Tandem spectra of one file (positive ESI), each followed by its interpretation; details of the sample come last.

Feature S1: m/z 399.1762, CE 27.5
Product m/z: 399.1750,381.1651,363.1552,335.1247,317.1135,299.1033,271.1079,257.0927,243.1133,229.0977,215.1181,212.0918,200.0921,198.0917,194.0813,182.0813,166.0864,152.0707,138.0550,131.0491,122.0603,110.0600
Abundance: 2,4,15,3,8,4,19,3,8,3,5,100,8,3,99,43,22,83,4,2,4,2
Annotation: Ion formula probably C18H27N2O8+.

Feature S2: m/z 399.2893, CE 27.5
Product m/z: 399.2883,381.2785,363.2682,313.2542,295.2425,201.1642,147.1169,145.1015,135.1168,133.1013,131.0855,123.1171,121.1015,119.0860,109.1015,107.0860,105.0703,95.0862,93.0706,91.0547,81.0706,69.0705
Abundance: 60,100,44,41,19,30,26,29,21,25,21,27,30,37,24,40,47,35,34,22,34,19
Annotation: The ion is C26H39O3+.
Ranked candidates for C26H38O3 [M+H]+: CC1(C)C(O)CCC2(C)C1CCC1(C)C3CC(=O)C(c4ccoc4)C3(C)CCC21 (0.21); something else (0.79)

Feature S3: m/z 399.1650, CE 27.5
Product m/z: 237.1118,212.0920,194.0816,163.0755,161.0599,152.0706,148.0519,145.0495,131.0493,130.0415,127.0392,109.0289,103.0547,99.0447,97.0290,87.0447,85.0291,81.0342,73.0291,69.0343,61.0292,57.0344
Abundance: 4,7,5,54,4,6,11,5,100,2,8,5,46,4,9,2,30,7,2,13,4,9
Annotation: Tentatively COc1cc(C=CCO)ccc1OC(CO)COC1OC(CO)C(O)C(O)C1O or a related isomer (C19H28O10, [M+H-H2O]+).
Ranked candidates for C19H28O10 [M+H-H2O]+: COc1cc(C=CCO)ccc1OC(CO)COC1OC(CO)C(O)C(O)C1O (0.14); COc1cc(C=CCOC(CO)COC2OC(CO)C(O)C(O)C2O)ccc1O (0.04); something else (0.82)

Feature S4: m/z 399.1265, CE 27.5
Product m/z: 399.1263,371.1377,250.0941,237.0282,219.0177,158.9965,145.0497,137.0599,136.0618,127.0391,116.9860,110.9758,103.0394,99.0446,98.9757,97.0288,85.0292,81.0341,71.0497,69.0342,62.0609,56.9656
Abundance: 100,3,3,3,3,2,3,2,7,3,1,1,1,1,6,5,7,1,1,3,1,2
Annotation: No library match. No formula scored well. Small ions: 136.0618 C5H6N5+, 127.0391 C6H7O3+, 97.0288 C5H5O2+, 85.0292 C4H5O2+, 69.0342 C4H5O+.

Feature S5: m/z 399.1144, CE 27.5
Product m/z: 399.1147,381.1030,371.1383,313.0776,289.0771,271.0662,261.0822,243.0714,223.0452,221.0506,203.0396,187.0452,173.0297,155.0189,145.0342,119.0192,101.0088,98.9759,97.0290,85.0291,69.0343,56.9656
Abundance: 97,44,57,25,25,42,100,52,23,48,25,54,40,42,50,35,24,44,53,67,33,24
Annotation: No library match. No formula scored well. Small ions: 97.0290 C5H5O2+, 85.0291 C4H5O2+.

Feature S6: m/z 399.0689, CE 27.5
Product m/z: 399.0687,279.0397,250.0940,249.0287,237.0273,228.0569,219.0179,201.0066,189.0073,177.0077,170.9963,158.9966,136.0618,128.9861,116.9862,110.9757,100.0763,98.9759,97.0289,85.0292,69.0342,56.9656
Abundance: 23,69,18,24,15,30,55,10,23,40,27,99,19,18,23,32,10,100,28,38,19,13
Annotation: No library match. No formula scored well. Small ions: 136.0618 C5H6N5+, 100.0763 C5H10NO+, 97.0289 C5H5O2+, 69.0342 C4H5O+.

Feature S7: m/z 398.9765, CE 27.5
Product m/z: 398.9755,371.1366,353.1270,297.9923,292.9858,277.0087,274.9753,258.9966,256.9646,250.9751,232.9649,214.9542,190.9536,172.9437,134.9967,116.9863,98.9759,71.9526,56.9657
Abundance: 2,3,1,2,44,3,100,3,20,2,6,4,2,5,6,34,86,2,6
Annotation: Reads as inorganic or metal-containing ion.

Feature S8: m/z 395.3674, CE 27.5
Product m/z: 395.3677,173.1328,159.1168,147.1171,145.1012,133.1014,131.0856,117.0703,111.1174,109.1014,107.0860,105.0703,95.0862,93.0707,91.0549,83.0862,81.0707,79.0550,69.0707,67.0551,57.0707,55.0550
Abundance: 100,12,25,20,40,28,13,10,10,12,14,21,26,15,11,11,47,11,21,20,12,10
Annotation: Likely formula C29H50O2 ([M+H-2H2O]+, ion C29H47+). Class: Steroids and steroid derivatives.

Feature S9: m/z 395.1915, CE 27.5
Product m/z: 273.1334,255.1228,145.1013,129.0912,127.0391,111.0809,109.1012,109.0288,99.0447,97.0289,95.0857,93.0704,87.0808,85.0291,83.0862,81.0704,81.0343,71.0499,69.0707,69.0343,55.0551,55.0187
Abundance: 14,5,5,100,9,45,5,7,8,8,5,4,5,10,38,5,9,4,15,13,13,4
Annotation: Assigned ions: 129.0912 C7H13O2+, 111.0809 C7H11O+, 83.0862 C6H11+. Ion formula probably C17H31O10+.

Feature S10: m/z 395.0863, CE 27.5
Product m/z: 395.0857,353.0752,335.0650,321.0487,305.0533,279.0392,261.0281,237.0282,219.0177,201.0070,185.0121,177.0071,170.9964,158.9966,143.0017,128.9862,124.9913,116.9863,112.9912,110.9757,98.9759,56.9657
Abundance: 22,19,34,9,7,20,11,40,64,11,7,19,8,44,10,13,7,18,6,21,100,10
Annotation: Probably not a sample metabolite as such: calcium adduct ion, CaC13H23O11+.

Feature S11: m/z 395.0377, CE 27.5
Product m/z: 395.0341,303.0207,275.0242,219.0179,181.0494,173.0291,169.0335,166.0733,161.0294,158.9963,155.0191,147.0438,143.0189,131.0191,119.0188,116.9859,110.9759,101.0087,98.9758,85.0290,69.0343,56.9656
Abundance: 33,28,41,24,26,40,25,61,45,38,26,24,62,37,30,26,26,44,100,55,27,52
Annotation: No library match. No formula scored well. Small ions: 85.0290 C4H5O2+.

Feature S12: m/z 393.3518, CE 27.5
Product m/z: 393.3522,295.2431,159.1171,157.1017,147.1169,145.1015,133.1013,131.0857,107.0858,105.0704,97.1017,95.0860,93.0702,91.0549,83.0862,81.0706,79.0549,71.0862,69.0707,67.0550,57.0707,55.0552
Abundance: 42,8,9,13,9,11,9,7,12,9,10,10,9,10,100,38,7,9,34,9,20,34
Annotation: Main product ions: 83.0862 C6H11+, 81.0706 C6H9+. Ion formula probably C29H45+.
Ranked candidates: 7alpha-Hydroxystigmasterol, CCC(C=CC(C)C1CCC2C3C(O)C=C4CC(O)CCC4(C)C3CCC12C)C(C)C as [M+H-2H2O]+ (0.08); CCC(C=CC(C)C1CCC2C3C=CC4=CC=CCC4(C)C3CCC12C)C(C)C as [M+H]+ (0.05); CCC(C=CC(C)C1CCC2C3CC=C4CC(O)CC(O)C4(C)C3CCC12C)C(C)C as [M+H-2H2O]+ (0.05); something else (0.82)

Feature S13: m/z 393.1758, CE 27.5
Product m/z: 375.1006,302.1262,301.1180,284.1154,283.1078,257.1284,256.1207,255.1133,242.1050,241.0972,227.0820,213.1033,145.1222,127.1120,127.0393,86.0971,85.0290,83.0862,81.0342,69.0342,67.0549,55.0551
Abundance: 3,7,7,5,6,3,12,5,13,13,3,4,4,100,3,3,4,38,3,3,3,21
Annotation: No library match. No formula scored well. Small ions: 127.1120 C8H15O+, 83.0862 C6H11+.

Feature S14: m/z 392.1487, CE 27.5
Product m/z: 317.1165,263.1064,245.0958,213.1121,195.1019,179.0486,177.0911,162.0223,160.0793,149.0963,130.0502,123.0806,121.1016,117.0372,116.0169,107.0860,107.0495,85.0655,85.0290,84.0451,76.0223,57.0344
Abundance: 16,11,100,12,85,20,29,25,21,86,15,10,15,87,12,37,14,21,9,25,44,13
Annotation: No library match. Candidate ion formulas, none certain: C15H26N3O7S+, score 0.45. Neutral losses: C2H5NO2 to 317.1165, C5H7NO3 to 263.1064. Small ions: 149.0963 C10H13O+, 121.1016 C9H13+, 107.0860 C8H11+, 85.0655 C5H9O+, 84.0451 C4H6NO+.

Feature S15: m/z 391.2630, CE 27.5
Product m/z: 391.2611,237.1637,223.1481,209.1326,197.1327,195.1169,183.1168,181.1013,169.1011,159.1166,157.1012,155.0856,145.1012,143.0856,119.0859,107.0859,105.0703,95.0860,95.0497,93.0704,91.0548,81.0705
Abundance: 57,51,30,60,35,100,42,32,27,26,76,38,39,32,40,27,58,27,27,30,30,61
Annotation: Ion formula probably C27H35O2+.

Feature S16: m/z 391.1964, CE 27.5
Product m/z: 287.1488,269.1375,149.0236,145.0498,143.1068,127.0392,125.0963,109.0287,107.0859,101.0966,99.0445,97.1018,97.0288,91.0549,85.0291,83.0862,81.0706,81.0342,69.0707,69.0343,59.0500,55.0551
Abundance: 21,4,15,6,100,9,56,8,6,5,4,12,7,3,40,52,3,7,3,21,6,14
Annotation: Likely formula C18H30O9 ([M+H]+, ion C18H31O9+).

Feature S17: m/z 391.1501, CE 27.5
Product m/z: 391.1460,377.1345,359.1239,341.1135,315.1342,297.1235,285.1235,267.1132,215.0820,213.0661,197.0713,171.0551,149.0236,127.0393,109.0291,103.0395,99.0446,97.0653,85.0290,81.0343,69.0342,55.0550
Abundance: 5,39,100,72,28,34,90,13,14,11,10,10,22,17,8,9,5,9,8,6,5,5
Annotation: Fragment formulas: 359.1239 C18H19N2O6+, 341.1135 C18H17N2O5+, 285.1235 C16H17N2O3+. Likely formula C19H22N2O7 ([M+H]+, ion C19H23N2O7+).

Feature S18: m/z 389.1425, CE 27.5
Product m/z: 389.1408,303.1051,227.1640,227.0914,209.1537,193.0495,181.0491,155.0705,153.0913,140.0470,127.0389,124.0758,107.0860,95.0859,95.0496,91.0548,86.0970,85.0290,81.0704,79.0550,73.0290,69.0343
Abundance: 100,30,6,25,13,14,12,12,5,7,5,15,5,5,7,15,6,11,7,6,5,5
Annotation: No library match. No formula scored well. Neutral losses: C6H10O5 to 227.0914. Small ions: 155.0705 C8H11O3+, 124.0758 C7H10NO+, 91.0548 C7H7+, 85.0290 C4H5O2+, 81.0704 C6H9+.

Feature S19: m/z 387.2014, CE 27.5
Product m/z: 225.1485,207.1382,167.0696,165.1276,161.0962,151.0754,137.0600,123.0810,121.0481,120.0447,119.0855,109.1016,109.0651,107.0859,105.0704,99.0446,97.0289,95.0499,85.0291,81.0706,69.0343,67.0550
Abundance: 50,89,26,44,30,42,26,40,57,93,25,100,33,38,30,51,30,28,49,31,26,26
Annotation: Likely formula C19H30O8 ([M+H]+, ion C19H31O8+).
Ranked candidates for C19H30O8 [M+H]+: CC(=O)C=CC12OC1(C)CC(OC1OC(CO)C(O)C(O)C1O)CC2(C)C (0.07); CC(=O)CCC1=C(C)C(=O)C(OC2OC(CO)C(O)C(O)C2O)CC1(C)C (0.04); CC(=O)C=CC12OC(CC1(C)C)CC2(C)OC1OC(CO)C(O)C(O)C1O (0.04); CC(=O)C=C(O)C1=C(C)CC(OC2OC(CO)C(O)C(O)C2O)CC1(C)C (0.03); something else (0.82)

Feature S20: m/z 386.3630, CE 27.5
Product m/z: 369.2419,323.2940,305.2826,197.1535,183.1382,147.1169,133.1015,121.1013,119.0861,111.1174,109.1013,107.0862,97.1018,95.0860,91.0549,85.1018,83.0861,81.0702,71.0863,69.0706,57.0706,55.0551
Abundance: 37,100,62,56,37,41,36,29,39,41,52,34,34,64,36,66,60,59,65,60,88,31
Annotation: Likely formula C23H44O3 ([M+NH4]+, ion C23H48NO3+).

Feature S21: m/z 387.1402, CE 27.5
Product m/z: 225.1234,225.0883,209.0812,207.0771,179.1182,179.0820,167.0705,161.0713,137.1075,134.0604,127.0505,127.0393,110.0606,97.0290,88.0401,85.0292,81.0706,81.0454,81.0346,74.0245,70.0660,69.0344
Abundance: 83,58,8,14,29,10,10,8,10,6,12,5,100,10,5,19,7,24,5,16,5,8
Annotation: Likely formula C16H22N2O9 ([M+H]+, ion C16H23N2O9+).
Ranked candidates for C16H22N2O9 [M+H]+: 3-Hydroxykynurenine glucoside, Nc1c(OC2OC(CO)C(O)C(O)C2O)cccc1C(=O)CC(N)C(=O)O (0.15); NC(CC(=O)Nc1ccccc1OC1OC(CO)C(O)C(O)C1O)C(=O)O (in silico) (0.03); something else (0.82)

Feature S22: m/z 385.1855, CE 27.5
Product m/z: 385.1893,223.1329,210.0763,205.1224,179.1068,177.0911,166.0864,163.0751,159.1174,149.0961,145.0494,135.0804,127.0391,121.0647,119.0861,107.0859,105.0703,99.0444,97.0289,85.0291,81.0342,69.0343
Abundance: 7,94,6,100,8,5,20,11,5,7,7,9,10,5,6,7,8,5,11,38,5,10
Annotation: Fragments: 223.1329 C13H19O3+, 205.1224 C13H17O2+. Likely formula C19H28O8 ([M+H]+, ion C19H29O8+).

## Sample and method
Source given for the study: Melia azedarach
Instrument: Q Exactive
Data set: Reference metabolome of Melia azedarach, several tissues, redundant spectra removed
